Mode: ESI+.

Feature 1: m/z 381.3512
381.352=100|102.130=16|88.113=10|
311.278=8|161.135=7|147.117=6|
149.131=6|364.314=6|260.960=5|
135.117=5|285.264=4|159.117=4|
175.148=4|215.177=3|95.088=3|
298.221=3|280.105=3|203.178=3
Ion formula probably C28H45+. tR 630 s.

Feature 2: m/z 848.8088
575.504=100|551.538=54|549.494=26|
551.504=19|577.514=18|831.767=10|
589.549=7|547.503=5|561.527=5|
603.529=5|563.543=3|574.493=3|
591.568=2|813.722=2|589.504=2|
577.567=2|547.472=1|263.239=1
Ion formula probably C54H106NO5+. A better scan would help confirm this. tR 651 s.

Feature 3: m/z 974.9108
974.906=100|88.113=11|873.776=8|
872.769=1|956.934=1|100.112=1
Ion formula probably C62H120NO6+. A better scan would help confirm this. tR 652 s.

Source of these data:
Source: Rattus norvegicus
Study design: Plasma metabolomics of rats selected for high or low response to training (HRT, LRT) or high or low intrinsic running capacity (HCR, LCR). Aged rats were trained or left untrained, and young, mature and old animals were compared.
Method: RP LC-QTOF
Strain: low responder to training (LRT)
Sex: Female
Material: plasma
Treatment: untrained control
Time: 106 week of age
Project: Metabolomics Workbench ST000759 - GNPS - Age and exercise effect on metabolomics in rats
